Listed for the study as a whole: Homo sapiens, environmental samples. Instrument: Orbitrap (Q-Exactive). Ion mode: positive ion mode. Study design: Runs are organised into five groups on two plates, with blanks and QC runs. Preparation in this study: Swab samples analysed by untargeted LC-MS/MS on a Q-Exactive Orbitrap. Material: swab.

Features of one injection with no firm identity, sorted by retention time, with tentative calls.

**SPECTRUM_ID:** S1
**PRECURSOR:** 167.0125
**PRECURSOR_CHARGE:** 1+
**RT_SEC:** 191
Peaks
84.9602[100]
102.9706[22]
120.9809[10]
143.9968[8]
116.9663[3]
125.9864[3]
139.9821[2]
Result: Reads as inorganic or metal-containing ion. Estimated probability 0.80.

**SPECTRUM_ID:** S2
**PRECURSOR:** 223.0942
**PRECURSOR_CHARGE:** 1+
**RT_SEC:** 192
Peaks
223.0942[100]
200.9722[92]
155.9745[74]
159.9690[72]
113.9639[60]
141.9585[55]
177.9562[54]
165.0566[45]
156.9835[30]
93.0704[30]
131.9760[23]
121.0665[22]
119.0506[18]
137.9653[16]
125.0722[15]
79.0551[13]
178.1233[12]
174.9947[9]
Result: Ion formula probably C10H16NaO4+. This scan alone may not settle the call. Some main peaks are unassigned, so the spectrum may be mixed.

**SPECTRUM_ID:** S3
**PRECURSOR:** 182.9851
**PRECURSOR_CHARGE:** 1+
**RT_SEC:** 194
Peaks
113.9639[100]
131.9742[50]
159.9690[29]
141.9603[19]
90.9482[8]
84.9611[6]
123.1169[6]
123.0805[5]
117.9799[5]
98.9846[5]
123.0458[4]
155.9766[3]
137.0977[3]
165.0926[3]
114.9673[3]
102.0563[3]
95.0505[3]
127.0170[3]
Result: Reads as inorganic or metal-containing ion. Estimated probability 0.80.

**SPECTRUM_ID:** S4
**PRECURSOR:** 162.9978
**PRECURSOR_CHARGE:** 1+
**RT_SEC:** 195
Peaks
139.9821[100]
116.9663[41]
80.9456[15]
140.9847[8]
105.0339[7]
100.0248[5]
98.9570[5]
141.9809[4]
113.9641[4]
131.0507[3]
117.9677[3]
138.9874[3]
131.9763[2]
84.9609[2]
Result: Reads as inorganic or metal-containing ion. Estimated probability 0.80.

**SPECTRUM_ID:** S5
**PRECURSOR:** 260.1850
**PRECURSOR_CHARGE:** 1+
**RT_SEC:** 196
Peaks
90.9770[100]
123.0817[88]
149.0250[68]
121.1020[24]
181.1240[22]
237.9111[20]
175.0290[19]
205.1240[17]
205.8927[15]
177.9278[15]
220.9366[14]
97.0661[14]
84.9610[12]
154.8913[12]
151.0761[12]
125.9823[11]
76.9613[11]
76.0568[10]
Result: Ion formula probably C13H26NO4+. Some main peaks are unassigned, so the spectrum may be mixed.

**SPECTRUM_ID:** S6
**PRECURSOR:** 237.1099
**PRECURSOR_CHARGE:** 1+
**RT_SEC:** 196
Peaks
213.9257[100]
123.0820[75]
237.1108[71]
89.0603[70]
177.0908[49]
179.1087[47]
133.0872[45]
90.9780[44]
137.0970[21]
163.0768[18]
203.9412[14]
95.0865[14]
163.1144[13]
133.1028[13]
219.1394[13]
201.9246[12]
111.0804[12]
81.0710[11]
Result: Ion formula probably C11H18NaO4+. This ion alone may not settle the call.

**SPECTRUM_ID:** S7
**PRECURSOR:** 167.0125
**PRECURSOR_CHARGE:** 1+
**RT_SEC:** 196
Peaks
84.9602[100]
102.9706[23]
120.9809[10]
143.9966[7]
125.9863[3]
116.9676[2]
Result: Reads as inorganic or metal-containing ion. Estimated probability 0.80.

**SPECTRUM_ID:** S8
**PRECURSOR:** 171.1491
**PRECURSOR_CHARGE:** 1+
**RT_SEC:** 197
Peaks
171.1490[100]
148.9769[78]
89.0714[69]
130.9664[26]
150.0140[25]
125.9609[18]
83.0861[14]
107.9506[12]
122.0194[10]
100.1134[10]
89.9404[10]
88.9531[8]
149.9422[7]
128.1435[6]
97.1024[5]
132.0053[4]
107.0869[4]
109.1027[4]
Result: Ion formula probably C9H19N2O+.

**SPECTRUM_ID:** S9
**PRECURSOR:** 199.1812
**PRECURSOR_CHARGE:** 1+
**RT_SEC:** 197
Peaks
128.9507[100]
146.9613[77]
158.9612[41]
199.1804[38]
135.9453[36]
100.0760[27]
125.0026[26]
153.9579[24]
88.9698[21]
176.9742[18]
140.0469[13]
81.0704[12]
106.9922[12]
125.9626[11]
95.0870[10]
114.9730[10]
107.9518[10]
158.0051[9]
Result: Small ions: 100.0760 C5H10NO+, 81.0704 C6H9+.

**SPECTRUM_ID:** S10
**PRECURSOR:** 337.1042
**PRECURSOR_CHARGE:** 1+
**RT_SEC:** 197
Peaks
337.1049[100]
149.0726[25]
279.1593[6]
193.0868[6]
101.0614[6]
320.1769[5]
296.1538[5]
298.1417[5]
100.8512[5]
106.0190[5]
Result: Ion formula C18H18NaO5+; adduct and structure open. This ion alone may not settle the call.

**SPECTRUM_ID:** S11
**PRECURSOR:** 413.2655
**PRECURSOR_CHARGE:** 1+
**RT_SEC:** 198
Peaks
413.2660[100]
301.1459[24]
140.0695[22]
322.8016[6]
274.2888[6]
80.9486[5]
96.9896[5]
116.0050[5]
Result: Ion formula C24H38NaO4+; adduct and structure open. This scan alone may not settle the call.

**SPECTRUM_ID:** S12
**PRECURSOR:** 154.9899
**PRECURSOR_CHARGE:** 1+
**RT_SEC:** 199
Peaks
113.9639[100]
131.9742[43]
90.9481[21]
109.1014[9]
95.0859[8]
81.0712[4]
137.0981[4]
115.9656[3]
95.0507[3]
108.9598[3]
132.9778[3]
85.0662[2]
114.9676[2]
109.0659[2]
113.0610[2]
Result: Reads as iron adduct ion (FeC4H7N2O+). Estimated probability 0.92.

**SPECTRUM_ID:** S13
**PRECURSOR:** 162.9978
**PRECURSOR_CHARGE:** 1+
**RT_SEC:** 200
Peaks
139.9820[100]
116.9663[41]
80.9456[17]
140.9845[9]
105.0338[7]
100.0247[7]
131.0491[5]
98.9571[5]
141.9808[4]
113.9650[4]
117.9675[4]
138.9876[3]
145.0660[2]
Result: Reads as inorganic or metal-containing ion. Estimated probability 0.80.

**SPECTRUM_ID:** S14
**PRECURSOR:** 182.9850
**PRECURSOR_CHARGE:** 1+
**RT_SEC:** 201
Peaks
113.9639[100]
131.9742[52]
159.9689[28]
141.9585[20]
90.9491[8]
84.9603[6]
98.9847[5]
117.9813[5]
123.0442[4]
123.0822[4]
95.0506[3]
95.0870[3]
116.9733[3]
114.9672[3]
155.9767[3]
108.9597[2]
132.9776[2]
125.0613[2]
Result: Reads as inorganic or metal-containing ion. Estimated probability 0.80.

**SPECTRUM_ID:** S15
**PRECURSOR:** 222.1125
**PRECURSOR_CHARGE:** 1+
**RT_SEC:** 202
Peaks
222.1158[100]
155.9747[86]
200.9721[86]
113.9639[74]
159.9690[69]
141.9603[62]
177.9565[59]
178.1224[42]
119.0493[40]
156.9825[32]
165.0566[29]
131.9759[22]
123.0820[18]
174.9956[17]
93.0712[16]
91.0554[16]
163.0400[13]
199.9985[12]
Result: Losses from the precursor: CO2 to 178.1224, C3H9N to 163.0400, C5H7NO3 to 93.0712.

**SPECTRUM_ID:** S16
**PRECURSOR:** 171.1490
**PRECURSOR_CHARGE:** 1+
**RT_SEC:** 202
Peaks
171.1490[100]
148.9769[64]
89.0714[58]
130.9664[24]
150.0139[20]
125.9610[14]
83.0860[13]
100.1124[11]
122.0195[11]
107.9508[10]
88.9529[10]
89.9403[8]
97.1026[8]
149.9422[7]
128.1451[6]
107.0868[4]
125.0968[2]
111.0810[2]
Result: Ion formula probably C9H19N2O+.

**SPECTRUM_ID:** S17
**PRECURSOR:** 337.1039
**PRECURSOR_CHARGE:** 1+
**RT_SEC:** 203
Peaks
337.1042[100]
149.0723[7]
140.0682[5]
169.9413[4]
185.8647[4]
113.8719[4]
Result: Ion formula probably C18H18NaO5+. This scan alone may not settle the call.

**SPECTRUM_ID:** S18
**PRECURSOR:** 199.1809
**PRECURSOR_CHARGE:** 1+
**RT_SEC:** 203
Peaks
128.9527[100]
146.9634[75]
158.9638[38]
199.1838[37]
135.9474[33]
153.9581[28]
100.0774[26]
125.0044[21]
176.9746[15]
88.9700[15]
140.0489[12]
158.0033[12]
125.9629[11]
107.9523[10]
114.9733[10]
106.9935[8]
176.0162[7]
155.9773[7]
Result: Ion formula probably C11H23N2O+. The call may need more than this one scan. Some main peaks are unassigned, so the spectrum may be mixed.

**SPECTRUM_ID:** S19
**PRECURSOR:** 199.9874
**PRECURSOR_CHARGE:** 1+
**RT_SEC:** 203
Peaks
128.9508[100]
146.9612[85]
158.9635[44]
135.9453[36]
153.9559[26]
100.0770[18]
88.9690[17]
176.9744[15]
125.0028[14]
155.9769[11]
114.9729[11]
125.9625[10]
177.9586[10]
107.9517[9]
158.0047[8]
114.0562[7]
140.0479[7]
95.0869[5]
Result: Reads as inorganic or metal-containing ion. Estimated probability 0.80.

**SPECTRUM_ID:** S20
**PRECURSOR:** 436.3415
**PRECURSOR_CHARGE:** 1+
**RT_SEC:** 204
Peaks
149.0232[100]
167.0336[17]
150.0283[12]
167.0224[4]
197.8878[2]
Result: Likely formula C26H42O4 ([M+NH4]+, ion C26H46NO4+). Likely class: Benzene and substituted derivatives. Estimated probability 0.84.
Peak assignments: 149.0232 C8H5O3+; 167.0336 C8H7O4+
Ranked candidates for C26H42O4 [M+NH4]+: Dinonyl phthalate, CCCCCCCCCOC(=O)c1ccccc1C(=O)OCCCCCCCCC: 0.10; dinonan-2-yl benzene-1,3-dicarboxylate, CCCCCCCC(C)OC(=O)c1cccc(C(=O)OC(C)CCCCCCC)c1: 0.03; Di(2,6-dimethyl-4-heptyl) phthalate, CC(C)CC(CC(C)C)OC(=O)c1ccccc1C(=O)OC(CC(C)C)CC(C)C: 0.03; other: 0.84

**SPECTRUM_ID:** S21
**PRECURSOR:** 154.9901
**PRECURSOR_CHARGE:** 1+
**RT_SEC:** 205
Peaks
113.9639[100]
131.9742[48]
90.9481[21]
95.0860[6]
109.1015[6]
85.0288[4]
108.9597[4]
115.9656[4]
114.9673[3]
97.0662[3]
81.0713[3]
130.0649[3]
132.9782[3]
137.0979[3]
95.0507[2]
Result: Reads as iron adduct ion (FeC4H7N2O+). Estimated probability 0.92.

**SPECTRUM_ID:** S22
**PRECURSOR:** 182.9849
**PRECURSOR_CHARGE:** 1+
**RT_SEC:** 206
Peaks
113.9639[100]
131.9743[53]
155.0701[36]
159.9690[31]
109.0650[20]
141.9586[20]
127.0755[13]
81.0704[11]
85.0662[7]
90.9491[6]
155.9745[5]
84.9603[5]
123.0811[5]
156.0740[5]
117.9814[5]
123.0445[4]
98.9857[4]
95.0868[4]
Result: Reads as iron adduct ion (FeC5H7N2O2+). This scan alone may not settle the call. Estimated probability 0.92.

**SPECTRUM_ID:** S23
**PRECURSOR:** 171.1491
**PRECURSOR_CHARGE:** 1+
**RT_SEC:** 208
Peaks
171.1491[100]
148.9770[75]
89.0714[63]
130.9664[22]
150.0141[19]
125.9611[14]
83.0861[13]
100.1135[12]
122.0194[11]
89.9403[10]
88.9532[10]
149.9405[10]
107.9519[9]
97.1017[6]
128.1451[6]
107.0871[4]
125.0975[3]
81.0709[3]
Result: Ion formula probably C9H19N2O+.

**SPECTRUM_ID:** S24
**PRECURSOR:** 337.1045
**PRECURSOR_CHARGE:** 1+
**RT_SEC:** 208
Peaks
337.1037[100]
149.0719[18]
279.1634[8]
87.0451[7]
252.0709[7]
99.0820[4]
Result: Ion formula probably C18H18NaO5+. This ion alone may not settle the call.

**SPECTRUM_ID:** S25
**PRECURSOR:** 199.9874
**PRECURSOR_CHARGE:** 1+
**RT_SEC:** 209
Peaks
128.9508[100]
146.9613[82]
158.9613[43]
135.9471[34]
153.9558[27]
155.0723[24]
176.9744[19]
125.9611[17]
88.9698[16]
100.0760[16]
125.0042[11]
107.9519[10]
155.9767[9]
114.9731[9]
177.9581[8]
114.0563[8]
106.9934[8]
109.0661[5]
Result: Reads as inorganic or metal-containing ion. Estimated probability 0.80.
